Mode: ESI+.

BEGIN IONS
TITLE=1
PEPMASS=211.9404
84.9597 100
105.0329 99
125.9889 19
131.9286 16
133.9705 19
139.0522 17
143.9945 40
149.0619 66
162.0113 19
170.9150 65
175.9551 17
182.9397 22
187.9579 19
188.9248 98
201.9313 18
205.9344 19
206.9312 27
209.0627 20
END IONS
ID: Reads as inorganic or metal-containing ion. Elutes at 669 s.

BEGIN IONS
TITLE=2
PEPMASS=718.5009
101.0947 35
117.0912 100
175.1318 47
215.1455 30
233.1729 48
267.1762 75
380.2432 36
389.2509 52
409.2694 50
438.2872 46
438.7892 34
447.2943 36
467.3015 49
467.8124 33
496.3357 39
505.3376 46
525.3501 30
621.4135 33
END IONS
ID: Low-mass fragments fit 117.0912 C6H13O2+. Formula: undetermined. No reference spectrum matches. Elutes at 656 s.

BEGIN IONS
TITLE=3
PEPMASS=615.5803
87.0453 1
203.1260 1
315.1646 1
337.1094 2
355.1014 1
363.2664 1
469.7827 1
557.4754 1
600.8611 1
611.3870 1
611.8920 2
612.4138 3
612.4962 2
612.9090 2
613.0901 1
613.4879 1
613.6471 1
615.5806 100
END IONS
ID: Tentative composition C38H76N2NaO2+. This ion alone may not settle the call. Elutes at 651 s.

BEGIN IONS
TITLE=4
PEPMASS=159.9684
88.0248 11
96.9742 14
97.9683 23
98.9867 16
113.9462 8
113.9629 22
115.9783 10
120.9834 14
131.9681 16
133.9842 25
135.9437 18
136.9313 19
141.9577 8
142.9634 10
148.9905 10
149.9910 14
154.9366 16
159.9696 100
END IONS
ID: Reads as inorganic or metal-containing ion. Elutes at 670 s.

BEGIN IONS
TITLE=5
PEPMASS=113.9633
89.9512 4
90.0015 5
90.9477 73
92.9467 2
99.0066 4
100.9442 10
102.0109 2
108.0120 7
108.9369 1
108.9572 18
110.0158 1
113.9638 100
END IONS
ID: Reads as inorganic or metal-containing ion. Elutes at 666 s.

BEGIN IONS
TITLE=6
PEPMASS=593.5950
192.0788 3
214.1505 3
282.2800 3
309.2461 3
309.3247 23 C20H41N2+
310.3110 100 C20H40NO+
311.3110 20
314.3322 3
327.3361 14 C20H43N2O+
328.3391 4
354.9777 2
525.2919 7
590.3517 3
590.7278 6
591.2917 3
591.4061 6
591.5051 4
593.5987 63 C38H77N2O2+ precursor
END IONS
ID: [M+H]+ of C38H76N2O2; a weak lead is CCCCCCCCCCCCCCCCCC(=O)NCCNC(=O)CCCCCCCCCCCCCCCCC or something close to it. A better scan would help confirm this. Elutes at 654 s.
Chance of each structure for C38H76N2O2 [M+H]+: CCCCCCCCCCCCCCCCCC(=O)NCCNC(=O)CCCCCCCCCCCCCCCCC: 0.61 | CC(C)CCCCCCCCCCCCCCC(=O)NCCNC(=O)CCCCCCCCCCCCCCC(C)C: 0.07 | other: 0.32

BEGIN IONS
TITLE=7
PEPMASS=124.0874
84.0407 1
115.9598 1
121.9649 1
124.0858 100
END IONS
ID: Tentative composition C6H10N3+. A better scan would help confirm this. Elutes at 658 s.

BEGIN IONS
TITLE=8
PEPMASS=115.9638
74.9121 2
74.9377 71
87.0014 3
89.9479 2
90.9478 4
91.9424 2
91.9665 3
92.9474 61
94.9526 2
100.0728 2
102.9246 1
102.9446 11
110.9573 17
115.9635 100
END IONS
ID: Reads as inorganic or metal-containing ion. Elutes at 665 s.

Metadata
Species: Homo sapiens
Mass spectrometer: maXis
This injection: material: feces
Project: Danone fermentation study
